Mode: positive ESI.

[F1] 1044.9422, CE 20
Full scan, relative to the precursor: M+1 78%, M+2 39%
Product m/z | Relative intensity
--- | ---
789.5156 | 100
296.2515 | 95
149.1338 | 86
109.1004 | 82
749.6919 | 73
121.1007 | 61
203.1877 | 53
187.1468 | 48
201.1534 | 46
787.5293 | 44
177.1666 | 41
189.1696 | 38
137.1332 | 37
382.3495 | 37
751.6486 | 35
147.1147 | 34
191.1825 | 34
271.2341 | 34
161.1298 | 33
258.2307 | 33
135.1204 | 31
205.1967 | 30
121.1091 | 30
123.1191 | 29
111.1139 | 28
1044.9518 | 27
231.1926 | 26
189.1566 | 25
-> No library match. No confident formula. Low-mass fragments fit 149.1338 C11H17+, 137.1332 C10H17+. It comes off at 11.0 min.

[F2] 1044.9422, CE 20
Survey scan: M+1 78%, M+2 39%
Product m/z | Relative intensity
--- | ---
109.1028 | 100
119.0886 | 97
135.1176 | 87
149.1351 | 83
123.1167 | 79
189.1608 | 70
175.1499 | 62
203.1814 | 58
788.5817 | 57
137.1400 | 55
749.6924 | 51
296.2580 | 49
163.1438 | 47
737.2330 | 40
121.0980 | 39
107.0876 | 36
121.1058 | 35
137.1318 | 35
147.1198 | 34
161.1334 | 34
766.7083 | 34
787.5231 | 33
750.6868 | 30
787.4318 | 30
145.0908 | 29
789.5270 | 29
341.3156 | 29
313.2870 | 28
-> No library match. No confident formula. Low-mass fragments fit 135.1176 C10H15+, 109.1028 C8H13+. It comes off at 11.0 min.

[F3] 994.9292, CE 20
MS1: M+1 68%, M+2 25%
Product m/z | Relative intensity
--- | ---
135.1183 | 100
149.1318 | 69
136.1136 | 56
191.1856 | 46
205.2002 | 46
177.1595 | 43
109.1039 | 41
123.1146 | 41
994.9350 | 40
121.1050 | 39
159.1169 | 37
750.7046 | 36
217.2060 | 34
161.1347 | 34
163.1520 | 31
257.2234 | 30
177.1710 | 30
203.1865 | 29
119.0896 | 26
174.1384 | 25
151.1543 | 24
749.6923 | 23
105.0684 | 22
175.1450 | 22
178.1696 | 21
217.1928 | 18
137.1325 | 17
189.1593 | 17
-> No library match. No confident formula. Low-mass fragments fit 136.1136 C9H14N+, 135.1183 C10H15+. It comes off at 11.1 min.

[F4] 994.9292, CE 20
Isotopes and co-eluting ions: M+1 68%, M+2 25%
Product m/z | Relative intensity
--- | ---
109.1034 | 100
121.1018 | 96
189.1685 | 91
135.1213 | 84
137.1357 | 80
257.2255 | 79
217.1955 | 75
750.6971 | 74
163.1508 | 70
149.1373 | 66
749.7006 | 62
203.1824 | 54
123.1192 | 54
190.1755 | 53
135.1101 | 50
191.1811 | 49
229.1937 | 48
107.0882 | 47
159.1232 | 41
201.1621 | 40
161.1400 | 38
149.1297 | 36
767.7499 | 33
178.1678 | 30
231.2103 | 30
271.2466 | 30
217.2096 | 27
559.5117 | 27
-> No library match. No confident formula. Low-mass fragments fit 161.1400 C6H17N4O+. It comes off at 11.1 min.

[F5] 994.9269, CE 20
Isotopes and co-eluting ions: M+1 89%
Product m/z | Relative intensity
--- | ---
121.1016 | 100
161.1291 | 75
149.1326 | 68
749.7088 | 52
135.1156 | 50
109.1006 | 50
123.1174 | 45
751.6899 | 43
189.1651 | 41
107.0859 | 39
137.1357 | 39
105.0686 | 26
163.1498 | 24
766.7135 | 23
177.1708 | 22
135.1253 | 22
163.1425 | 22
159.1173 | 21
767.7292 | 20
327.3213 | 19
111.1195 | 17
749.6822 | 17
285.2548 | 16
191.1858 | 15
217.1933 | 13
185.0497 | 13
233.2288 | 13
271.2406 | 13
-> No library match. No confident formula. Low-mass fragments fit 163.1498 C12H19+, 163.1425 C7H19N2O2+, 159.1173 C12H15+, 123.1174 C9H15+, 107.0859 C8H11+. It comes off at 11.1 min.

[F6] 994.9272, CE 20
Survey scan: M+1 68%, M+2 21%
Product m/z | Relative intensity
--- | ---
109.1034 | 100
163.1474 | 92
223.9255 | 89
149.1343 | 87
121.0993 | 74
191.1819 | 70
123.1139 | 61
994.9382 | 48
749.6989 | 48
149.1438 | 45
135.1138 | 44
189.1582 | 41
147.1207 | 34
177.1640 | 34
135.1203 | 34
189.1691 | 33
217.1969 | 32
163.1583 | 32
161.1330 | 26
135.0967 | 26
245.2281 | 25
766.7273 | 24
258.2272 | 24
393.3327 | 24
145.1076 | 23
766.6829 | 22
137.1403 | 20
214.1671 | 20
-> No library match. No confident formula. Low-mass fragments fit 161.1330 C12H17+, 149.1343 C11H17+. It comes off at 11.1 min.

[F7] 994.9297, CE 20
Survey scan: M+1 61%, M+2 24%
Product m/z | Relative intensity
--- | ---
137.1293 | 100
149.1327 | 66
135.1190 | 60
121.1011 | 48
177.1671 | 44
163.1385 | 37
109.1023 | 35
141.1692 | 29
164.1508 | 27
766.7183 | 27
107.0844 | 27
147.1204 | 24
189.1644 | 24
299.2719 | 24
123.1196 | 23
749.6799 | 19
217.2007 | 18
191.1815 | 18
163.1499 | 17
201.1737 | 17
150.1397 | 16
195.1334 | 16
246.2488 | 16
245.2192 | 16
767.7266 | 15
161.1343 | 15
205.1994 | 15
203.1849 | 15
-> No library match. No confident formula. Low-mass fragments fit 163.1499 C12H19+, 109.1023 C8H13+. It comes off at 11.1 min.

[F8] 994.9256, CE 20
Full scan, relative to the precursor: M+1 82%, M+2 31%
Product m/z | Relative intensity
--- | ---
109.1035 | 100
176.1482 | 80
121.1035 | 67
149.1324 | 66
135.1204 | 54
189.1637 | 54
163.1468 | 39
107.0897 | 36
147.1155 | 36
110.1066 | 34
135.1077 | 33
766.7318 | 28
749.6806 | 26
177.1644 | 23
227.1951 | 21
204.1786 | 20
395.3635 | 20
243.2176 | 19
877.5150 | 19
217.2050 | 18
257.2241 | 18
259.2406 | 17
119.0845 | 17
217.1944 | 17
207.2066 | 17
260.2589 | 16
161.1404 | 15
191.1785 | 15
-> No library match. No confident formula. Low-mass fragments fit 161.1404 C6H17N4O+. It comes off at 11.1 min.

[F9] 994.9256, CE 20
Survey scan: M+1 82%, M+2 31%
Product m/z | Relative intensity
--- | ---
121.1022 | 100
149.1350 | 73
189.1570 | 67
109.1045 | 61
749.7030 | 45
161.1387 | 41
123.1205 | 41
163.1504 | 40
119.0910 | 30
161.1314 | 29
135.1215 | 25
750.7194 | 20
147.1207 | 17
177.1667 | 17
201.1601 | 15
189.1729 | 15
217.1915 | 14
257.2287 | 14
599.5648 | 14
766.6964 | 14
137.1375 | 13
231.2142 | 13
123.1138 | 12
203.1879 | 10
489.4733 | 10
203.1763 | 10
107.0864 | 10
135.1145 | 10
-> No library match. No confident formula. Low-mass fragments fit 161.1387 C6H17N4O+, 107.0864 C8H11+. It comes off at 11.1 min.

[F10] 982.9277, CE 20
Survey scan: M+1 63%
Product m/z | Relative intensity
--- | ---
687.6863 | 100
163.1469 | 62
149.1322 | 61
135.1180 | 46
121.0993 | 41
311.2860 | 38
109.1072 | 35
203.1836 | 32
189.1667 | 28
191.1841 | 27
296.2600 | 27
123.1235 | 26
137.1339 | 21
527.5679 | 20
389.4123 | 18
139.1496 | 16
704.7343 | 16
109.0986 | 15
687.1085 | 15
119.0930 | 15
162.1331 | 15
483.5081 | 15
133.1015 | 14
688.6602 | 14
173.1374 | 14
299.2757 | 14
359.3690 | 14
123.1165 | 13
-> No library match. No confident formula. Low-mass fragments fit 139.1496 C10H19+, 137.1339 C10H17+, 135.1180 C10H15+. It comes off at 11.2 min.

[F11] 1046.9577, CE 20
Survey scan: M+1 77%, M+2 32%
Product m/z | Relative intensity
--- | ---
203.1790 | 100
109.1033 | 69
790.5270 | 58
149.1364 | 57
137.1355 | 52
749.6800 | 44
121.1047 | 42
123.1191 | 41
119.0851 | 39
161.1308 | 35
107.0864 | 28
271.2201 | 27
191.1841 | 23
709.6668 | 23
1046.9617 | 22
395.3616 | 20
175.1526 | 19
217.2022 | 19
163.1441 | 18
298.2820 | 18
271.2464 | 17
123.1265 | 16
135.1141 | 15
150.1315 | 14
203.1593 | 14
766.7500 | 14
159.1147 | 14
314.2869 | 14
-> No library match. No confident formula. Low-mass fragments fit 107.0864 C8H11+. It comes off at 11.2 min.

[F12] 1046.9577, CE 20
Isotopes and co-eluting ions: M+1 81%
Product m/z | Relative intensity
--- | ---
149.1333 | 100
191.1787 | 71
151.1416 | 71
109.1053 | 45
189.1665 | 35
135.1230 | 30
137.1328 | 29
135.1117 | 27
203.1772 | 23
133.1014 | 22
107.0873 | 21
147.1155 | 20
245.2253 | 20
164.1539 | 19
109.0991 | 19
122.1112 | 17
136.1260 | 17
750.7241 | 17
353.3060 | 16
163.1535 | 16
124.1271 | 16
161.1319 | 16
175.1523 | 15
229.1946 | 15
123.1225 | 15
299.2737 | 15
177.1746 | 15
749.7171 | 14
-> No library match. No confident formula. Low-mass fragments fit 149.1333 C11H17+, 137.1328 C10H17+, 107.0873 C8H11+. It comes off at 11.2 min.

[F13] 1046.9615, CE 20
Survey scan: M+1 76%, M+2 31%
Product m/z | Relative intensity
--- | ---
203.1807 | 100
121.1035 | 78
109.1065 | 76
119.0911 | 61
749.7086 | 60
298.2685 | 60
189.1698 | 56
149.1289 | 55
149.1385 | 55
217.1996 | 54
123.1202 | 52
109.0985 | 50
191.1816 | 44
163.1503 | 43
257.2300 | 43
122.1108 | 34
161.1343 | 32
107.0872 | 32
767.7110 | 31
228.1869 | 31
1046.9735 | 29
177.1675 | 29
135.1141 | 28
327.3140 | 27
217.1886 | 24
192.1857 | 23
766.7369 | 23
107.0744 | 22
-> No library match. No confident formula. Low-mass fragments fit 149.1385 C5H17N4O+, 107.0872 C8H11+. It comes off at 11.2 min.

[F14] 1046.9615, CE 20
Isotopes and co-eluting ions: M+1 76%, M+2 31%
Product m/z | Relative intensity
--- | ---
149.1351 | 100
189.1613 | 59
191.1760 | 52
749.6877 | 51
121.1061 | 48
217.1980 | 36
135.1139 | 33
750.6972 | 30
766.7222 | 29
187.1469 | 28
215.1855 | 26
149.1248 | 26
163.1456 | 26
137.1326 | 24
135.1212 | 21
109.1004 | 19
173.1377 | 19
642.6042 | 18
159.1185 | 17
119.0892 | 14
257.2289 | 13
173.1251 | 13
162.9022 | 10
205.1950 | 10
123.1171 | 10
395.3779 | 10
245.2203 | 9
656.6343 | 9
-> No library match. No confident formula. It comes off at 11.2 min.

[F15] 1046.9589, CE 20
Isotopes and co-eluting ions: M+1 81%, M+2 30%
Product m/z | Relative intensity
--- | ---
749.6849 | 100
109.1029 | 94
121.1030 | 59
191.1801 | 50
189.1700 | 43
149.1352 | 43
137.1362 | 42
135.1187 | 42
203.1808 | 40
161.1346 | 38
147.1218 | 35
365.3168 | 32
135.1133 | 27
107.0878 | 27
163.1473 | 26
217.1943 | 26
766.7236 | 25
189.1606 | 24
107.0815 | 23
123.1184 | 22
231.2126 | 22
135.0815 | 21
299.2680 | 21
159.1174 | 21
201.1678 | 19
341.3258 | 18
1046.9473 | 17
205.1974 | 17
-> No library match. No confident formula. Low-mass fragments fit 159.1174 C12H15+, 135.1187 C10H15+, 123.1184 C9H15+, 109.1029 C8H13+. It comes off at 11.3 min.

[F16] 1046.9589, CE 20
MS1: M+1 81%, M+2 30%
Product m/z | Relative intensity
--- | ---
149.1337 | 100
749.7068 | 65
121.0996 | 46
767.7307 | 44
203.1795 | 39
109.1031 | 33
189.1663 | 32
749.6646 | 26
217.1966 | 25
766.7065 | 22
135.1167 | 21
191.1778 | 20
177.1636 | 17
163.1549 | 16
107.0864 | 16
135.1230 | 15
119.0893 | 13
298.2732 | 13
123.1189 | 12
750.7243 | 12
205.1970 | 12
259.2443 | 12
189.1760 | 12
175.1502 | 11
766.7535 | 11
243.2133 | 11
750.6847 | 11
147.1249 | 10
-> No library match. No confident formula. Low-mass fragments fit 163.1549 C6H19N4O+, 149.1337 C11H17+, 147.1249 C5H15N4O+, 107.0864 C8H11+. It comes off at 11.3 min.

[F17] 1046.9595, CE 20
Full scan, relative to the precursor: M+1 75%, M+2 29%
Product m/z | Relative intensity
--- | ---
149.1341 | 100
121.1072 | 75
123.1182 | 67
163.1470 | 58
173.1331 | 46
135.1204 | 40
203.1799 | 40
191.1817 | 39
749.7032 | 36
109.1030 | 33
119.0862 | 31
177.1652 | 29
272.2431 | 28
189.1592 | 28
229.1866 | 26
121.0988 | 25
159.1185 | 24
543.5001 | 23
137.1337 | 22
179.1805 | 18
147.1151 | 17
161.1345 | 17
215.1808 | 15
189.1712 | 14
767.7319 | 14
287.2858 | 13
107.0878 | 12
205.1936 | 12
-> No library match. No confident formula. Low-mass fragments fit 149.1341 C11H17+, 137.1337 C10H17+, 123.1182 C9H15+, 119.0862 C9H11+, 109.1030 C8H13+. It comes off at 11.3 min.

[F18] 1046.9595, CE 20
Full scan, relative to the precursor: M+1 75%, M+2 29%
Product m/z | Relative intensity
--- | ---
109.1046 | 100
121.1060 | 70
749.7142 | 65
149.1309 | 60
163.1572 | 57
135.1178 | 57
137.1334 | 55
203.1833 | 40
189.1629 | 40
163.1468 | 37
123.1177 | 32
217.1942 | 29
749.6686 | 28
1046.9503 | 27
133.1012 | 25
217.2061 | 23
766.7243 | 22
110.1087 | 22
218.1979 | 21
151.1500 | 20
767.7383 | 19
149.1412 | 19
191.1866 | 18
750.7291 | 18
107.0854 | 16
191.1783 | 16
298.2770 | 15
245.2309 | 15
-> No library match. No confident formula. Low-mass fragments fit 149.1412 C5H17N4O+, 137.1334 C10H17+, 135.1178 C10H15+, 123.1177 C9H15+. It comes off at 11.3 min.

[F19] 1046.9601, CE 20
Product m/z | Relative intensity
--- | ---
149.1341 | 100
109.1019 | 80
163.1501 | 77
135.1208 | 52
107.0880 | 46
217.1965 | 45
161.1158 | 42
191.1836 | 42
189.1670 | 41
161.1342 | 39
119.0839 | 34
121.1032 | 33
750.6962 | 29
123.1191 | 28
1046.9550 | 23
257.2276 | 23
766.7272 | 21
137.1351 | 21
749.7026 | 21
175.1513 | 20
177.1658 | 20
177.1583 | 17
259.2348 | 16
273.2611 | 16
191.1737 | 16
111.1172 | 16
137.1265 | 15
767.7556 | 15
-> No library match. No confident formula. Low-mass fragments fit 149.1341 C11H17+, 111.1172 C8H15+, 109.1019 C8H13+. It comes off at 11.3 min.

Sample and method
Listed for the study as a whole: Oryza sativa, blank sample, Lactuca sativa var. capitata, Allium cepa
Acquired on: Waters Xevo G2 Q-Tof
Run details: organism: Cucurbita maxima; growth med: soil (promix and vermiculite); cultivar: Tsurunashiyakko
Data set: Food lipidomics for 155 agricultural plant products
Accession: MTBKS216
